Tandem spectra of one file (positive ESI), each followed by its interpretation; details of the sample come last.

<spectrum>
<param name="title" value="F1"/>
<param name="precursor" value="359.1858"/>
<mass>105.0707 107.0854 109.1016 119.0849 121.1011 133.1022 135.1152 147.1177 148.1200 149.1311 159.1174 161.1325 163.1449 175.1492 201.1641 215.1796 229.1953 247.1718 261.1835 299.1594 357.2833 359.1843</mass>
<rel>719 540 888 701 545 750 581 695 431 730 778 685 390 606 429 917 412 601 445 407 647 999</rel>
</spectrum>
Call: Main product ions: 215.1796 C16H23+, 159.1174 C12H15+, 133.1022 C10H13+, 109.1016 C8H13+. Best ion formula, uncertain: C19H28NaO5+. RT = 8.6 min

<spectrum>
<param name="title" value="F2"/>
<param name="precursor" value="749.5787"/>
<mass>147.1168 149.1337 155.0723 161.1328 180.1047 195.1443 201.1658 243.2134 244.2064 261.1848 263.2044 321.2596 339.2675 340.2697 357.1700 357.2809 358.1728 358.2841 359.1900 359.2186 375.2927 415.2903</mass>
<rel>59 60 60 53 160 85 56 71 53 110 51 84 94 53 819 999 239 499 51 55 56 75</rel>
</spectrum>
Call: Peaks explained: 357.2809 C24H37O2+, 357.1700 C21H25O5+. Best ion formula, uncertain: C48H77O6+. RT = 7.8 min

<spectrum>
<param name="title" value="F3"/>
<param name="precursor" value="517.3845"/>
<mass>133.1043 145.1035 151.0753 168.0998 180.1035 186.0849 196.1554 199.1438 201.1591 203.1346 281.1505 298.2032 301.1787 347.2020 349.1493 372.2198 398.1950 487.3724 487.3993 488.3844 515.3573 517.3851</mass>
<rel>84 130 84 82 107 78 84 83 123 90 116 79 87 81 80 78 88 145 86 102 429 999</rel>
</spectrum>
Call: Mass differences fit CH2O to 487.3724. RT = 8.3 min

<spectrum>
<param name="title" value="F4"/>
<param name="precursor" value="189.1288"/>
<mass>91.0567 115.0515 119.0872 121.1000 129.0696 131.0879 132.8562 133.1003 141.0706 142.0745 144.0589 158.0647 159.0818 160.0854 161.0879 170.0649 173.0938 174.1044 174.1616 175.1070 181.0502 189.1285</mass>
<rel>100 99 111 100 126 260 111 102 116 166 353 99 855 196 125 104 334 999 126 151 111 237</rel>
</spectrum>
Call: Fragments: 159.0818 C11H11O+, 141.0706 C11H9+, 129.0696 C10H9+. The ion is C13H17O+. RT = 9.2 min

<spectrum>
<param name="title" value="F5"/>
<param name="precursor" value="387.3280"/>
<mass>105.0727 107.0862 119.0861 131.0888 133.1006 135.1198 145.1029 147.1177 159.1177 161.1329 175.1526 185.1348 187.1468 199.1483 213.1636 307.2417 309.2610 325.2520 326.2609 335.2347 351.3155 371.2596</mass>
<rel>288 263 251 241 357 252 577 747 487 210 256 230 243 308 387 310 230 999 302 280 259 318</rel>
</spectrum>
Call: Small ions: 161.1329 C12H17+, 159.1177 C12H15+, 147.1177 C11H15+, 119.0861 C9H11+, 107.0862 C8H11+. RT = 8.1 min

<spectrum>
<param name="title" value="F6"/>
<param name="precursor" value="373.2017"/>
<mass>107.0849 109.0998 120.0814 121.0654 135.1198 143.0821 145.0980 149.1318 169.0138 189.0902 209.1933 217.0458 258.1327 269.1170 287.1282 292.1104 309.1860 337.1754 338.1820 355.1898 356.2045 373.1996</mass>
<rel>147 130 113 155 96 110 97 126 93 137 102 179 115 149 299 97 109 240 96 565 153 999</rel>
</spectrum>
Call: Mass differences fit H2O to 355.1898, CH2O2 + H2O to 309.1860. Small ions: 143.0821 C6H11N2O2+, 120.0814 C8H10N+. Possible markers: 120.0814 (phenylalanine immonium). RT = 9.0 min

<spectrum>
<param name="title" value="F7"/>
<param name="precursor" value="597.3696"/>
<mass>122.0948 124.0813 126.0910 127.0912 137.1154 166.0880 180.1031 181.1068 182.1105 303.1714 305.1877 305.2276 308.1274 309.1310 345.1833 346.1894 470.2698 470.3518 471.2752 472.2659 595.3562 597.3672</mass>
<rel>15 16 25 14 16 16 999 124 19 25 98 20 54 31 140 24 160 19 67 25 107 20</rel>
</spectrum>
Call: Likely Stercobilinogen, CCC1C(=O)NC(Cc2[nH]c(Cc3[nH]c(CC4NC(=O)C(C)C4CC)c(C)c3CCC(=O)O)c(CCC(=O)O)c2C)C1C (C33H48N4O6, [M+H]+). Likely class: Tetrapyrroles and derivatives. RT = 7.7 min.
Chance of each structure for C33H48N4O6 [M+H]+: Stercobilinogen, CCC1C(=O)NC(Cc2[nH]c(Cc3[nH]c(CC4NC(=O)C(C)C4CC)c(C)c3CCC(=O)O)c(CCC(=O)O)c2C)C1C: 0.72; not listed: 0.28

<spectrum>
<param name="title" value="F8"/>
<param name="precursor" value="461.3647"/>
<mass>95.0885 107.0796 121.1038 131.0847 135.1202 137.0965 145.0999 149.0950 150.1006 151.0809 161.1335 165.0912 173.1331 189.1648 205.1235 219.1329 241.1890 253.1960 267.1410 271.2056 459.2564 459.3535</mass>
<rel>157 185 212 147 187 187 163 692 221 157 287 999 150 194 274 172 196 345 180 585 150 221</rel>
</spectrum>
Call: Best ion formula, uncertain: C29H49O4+. RT = 8.3 min

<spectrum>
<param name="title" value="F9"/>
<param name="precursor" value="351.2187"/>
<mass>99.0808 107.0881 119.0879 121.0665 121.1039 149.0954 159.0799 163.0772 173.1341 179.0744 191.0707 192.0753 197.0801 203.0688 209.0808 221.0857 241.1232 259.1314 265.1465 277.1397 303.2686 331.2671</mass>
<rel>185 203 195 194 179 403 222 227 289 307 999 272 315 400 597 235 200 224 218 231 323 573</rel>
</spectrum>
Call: The ion is C20H31O5+. A better scan would help confirm this. Some main peaks are unassigned, so the spectrum may be mixed. RT = 8.8 min

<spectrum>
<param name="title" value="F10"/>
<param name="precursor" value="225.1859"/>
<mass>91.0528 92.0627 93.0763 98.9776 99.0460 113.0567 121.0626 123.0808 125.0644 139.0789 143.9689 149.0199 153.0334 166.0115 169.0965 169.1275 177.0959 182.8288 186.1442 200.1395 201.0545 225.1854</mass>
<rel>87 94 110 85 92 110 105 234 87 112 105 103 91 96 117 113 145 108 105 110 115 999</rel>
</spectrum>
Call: Best ion formula, uncertain: C14H25O2+. Some main peaks are unassigned, so the spectrum may be mixed. RT = 7.9 min

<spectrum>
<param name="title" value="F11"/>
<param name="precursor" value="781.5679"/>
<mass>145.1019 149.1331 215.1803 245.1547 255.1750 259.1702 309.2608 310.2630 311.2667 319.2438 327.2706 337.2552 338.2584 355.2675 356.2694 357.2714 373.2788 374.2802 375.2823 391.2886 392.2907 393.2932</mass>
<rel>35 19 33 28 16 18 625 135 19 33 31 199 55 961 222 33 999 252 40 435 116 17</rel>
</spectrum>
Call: The ion is C48H77O8+. Another ion of the same compound would help confirm this. Some main peaks are unassigned, so the spectrum may be mixed. RT = 7.9 min

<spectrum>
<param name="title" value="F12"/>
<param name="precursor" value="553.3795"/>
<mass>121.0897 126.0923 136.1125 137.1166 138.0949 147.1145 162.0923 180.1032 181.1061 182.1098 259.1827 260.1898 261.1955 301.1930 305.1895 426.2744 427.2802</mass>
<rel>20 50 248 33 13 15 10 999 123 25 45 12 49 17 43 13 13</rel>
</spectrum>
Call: Small ions: 136.1125 C9H14N+, 126.0923 C7H12NO+. RT = 8.5 min

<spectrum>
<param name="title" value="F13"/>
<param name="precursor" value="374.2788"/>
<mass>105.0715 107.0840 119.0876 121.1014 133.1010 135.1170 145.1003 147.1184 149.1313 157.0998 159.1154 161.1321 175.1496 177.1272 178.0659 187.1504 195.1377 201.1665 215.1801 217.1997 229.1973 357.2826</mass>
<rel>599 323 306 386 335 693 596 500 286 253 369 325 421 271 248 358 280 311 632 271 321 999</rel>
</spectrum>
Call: Best ion formula, uncertain: C24H37O3+. What was isolated is the M+1 isotope of that ion. RT = 8.0 min

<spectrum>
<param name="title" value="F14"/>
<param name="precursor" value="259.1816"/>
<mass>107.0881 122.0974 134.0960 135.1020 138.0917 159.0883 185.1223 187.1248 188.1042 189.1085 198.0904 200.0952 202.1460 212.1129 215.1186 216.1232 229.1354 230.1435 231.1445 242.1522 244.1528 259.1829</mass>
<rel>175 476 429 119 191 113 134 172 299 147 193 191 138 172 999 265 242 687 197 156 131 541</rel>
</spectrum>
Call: Small ions: 122.0974 C8H12N+. Ranked ion formulas (unconfirmed): C16H23N2O+ 0.90. The first would be C16H22N2O as [M+H]+. RT = 8.6 min

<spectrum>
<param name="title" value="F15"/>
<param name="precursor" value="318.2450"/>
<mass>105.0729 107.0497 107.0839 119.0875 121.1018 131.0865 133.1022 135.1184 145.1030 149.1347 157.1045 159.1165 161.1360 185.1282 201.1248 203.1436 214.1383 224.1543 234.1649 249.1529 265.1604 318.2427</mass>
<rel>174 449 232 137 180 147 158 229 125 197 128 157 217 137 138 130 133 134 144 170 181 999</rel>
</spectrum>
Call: The ion is C20H32NO2+. RT = 8.9 min

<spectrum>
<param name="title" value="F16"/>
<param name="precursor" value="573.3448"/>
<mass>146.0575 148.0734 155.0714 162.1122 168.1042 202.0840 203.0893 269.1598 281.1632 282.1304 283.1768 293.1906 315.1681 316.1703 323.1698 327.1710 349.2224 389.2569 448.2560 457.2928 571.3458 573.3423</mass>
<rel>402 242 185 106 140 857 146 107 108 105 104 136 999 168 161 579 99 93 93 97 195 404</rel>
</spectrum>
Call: Small ions: 155.0714 C8H11O3+. RT = 8.3 min

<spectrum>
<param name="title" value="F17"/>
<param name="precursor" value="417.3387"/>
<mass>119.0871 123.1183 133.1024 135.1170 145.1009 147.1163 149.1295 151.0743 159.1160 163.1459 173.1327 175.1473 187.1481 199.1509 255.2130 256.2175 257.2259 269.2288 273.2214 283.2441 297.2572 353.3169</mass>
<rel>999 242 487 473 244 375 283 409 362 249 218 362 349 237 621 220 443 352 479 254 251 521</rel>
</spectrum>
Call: The ion is C27H45O3+. A better scan would help confirm this. RT = 8.7 min

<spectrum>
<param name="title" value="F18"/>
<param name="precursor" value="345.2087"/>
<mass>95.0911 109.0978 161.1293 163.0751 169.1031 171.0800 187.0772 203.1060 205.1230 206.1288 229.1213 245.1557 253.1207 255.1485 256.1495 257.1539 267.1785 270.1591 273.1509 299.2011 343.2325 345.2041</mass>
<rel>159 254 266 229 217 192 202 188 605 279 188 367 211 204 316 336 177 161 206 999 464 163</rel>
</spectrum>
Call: Mass differences fit CH2O2 to 299.2011. RT = 9.0 min

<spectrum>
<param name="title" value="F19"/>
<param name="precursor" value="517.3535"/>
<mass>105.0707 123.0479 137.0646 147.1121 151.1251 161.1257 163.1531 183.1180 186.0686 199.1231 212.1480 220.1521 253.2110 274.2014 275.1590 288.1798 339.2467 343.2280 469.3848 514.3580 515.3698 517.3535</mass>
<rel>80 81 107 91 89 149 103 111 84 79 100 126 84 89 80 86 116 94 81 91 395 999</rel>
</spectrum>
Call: Small ions: 105.0707 C8H9+. RT = 8.8 min

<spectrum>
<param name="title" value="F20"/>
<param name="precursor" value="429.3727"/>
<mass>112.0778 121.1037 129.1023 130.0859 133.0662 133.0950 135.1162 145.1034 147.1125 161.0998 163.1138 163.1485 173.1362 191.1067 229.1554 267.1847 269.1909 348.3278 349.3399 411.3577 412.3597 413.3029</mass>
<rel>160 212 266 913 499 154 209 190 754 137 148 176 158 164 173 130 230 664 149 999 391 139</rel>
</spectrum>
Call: Ranked ion formulas (unconfirmed): C24H49N2O4+ 0.58. The first would be C24H48N2O4 as [M+H]+. If C24H49N2O4+: fragment formulas: 411.3577 C24H47N2O3+, 147.1125 C6H15N2O2+, 130.0859 C6H12NO2+. RT = 7.7 min

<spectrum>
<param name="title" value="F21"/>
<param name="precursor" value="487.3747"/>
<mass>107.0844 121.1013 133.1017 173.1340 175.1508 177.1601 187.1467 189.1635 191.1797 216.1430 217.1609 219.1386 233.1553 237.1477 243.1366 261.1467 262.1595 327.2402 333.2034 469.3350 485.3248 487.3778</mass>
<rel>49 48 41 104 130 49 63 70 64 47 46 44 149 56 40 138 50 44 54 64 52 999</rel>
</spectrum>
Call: Small ions: 173.1340 C13H17+, 133.1017 C10H13+, 121.1013 C9H13+. RT = 9.1 min

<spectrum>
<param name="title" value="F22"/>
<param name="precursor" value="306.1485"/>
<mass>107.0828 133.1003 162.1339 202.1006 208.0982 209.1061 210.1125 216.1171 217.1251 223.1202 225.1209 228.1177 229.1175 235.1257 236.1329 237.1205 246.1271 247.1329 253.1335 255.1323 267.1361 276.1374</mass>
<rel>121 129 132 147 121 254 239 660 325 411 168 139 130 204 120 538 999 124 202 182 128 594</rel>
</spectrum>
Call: Mass differences fit CH2O to 276.1374, C2H4O2 to 246.1271. RT = 8.6 min

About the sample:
Source: Homo sapiens
Mass spectrometer: maXis
Study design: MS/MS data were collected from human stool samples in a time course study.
Method: maXis instrument, MS/MS
Material: stool
Data set: Human Stool Study from Human Stool
